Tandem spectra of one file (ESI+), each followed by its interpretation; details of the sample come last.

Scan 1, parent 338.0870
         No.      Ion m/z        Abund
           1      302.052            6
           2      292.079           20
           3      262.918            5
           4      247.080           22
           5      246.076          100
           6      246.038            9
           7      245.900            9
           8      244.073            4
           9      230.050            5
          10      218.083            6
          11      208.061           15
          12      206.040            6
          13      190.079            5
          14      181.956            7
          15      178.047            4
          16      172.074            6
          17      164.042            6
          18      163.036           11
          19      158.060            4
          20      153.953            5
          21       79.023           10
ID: Best ion formula, uncertain: C15H16NO8+. Confidence 0.70. Elutes at 102 s.

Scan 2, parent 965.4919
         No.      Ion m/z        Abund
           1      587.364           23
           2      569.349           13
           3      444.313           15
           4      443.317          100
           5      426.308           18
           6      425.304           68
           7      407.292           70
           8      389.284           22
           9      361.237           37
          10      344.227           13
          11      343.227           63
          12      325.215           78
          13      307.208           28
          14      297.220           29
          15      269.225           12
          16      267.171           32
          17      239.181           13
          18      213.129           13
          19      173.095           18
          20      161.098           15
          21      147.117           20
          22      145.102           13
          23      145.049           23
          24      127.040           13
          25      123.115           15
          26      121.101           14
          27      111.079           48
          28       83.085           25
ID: Best ion formula, uncertain: C46H77O21+. Confidence 0.60. Elutes at 126 s.

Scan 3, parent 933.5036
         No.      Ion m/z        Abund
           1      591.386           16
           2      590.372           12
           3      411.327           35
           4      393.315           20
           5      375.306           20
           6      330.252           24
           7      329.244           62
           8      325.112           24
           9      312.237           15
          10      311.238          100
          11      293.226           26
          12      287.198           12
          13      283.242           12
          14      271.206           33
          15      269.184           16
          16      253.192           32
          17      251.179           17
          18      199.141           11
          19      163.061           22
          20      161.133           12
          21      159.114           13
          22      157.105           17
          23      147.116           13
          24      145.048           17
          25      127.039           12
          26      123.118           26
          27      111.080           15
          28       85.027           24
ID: Best ion formula, uncertain: C46H77O19+. Confidence 0.58. Elutes at 139 s.
Structure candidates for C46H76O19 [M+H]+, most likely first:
CC(COC1OC(CO)C(O)C(O)C1O)=C(C)CC(O)C(C)C1CCC2C3CC=C4CC(OC5OC(COC6OC(CO)C(O)C(O)C6O)C(O)C(O)C5O)CC(O)C4(C)C3CCC12C: 0.22
COC1(CCC(C)COC2OC(CO)C(O)C(O)C2OC2OC(C)C(O)C(O)C2O)OC2CC3C4CC=C5CC(OC6OC(CO)C(O)C(O)C6O)CC(O)C5(C)C4CCC3(C)C2C1C: 0.05
CC(CCC1(O)OC2CC3C4CC=C5CC(OC6OC(CO)C(O)C(O)C6OC6OC(CO)C(O)C(O)C6O)CCC5(C)C4CCC3(C)C2C1C)COCC1OC(CO)C(O)C(O)C1O: 0.04
none of these: 0.69

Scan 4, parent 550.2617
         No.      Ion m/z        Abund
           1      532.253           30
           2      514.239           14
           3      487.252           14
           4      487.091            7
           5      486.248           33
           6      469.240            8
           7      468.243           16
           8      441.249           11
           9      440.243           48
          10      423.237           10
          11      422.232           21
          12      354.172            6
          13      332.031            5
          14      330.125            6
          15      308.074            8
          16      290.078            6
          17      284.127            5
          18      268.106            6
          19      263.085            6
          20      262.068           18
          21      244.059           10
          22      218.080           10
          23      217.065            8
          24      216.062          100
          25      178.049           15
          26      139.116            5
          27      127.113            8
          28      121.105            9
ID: Best ion formula, uncertain: C28H40NO10+. Confidence 0.53. Elutes at 158 s.

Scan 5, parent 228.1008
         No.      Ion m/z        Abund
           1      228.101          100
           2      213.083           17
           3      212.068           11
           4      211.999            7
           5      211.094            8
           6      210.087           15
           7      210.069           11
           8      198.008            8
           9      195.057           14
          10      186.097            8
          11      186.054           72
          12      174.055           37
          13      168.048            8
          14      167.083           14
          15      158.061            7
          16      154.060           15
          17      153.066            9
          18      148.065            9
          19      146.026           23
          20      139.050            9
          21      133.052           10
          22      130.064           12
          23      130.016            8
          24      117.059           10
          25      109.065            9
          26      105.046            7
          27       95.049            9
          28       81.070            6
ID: [M+H]+ of C14H13NO2; best candidate, uncertain: Flindersine, CC1(C)C=Cc2c(c3ccccc3[nH]c2=O)O1. Elutes at 175 s.

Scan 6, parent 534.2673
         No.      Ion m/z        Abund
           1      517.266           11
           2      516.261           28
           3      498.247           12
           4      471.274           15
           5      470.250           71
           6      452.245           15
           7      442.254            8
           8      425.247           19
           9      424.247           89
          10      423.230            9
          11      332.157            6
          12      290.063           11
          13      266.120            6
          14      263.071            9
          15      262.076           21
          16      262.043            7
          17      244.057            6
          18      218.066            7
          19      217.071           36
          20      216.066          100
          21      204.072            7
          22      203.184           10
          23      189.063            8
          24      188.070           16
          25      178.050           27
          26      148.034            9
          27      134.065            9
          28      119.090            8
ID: Best ion formula, uncertain: C28H40NO9+. Confidence 0.62. Elutes at 175 s.

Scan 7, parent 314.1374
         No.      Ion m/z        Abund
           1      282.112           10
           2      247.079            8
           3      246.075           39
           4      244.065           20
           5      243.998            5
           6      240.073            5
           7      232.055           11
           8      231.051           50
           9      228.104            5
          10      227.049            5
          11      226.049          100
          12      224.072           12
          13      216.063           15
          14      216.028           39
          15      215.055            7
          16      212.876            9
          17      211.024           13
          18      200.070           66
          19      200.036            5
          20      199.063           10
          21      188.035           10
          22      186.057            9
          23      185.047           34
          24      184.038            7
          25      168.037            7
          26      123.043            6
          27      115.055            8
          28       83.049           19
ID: [M+H]+ of C18H19NO4; best candidate, uncertain: Perfamine, COc1c2c(nc3occc13)C(CC=C(C)C)(OC)C(=O)C=C2. Confidence 0.53. Elutes at 181 s.
Structure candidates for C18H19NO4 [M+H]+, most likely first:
Perfamine, COc1c2c(nc3occc13)C(CC=C(C)C)(OC)C(=O)C=C2: 0.53
7-Isopentenyloxy-gamma-fagarine, COc1c2ccoc2nc2c(OC)c(OCC=C(C)C)ccc12: 0.07
COc1c2c(nc3occc13)C(=O)C(CC=C(C)C)(OC)C=C2: 0.06
COc1ccc2c(OC)c3ccoc3nc2c1OCC=C(C)C: 0.04
none of these: 0.30

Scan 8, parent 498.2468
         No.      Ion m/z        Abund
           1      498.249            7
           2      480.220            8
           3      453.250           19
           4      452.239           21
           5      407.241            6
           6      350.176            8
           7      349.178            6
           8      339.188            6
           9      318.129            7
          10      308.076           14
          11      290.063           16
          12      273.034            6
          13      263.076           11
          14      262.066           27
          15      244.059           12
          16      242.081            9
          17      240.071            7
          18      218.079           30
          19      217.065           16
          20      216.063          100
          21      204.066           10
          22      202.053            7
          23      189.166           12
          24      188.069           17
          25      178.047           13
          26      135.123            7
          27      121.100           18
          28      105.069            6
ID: Ion C28H36NO7+, likely [M+H]+ of C28H35NO7; structure open. Class: Carboxylic acids and derivatives. Confidence 0.82. Elutes at 187 s.

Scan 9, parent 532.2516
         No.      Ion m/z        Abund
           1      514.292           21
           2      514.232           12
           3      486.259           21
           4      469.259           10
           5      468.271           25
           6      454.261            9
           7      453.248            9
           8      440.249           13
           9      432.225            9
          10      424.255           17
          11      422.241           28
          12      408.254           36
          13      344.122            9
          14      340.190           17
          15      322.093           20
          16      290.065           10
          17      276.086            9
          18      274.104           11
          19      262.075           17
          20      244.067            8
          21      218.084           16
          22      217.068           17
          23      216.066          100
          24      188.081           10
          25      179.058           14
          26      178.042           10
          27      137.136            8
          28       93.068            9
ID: Best ion formula, uncertain: C28H38NO9+. Confidence 0.53. Elutes at 200 s.

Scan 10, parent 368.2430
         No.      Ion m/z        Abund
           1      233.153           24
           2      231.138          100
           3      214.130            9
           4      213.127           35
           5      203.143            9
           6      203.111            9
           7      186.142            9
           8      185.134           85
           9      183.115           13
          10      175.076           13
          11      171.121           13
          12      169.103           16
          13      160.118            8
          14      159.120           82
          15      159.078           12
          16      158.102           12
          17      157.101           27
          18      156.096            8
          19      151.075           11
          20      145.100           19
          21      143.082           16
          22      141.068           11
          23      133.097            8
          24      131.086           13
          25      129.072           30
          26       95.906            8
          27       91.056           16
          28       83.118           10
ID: Ion C20H34NO5+, likely [M+NH4]+ of C20H30O5; structure open. Some main peaks are unassigned, so the spectrum may be mixed. Elutes at 209 s.

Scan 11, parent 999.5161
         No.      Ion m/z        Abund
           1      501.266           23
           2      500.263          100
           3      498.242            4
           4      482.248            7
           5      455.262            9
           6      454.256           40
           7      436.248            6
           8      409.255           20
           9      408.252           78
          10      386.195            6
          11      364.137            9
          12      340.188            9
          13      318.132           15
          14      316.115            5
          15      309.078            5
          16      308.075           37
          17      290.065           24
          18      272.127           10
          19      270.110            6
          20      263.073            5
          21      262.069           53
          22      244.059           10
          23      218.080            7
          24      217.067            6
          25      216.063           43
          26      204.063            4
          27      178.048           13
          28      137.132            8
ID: Best ion formula, uncertain: C56H75N2O14+. Another ion of the same compound would help confirm this. Confidence 0.51. Elutes at 223 s.

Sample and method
Instrument: Maxis II HD Bruker q-TOF
Run type: standard
Material: [5-acetyloxy-3-(hydroxymethyl)-2-oxo-6-propan-2-ylcyclohex-3-en-1-yl] 3-methylpentanoate
Study: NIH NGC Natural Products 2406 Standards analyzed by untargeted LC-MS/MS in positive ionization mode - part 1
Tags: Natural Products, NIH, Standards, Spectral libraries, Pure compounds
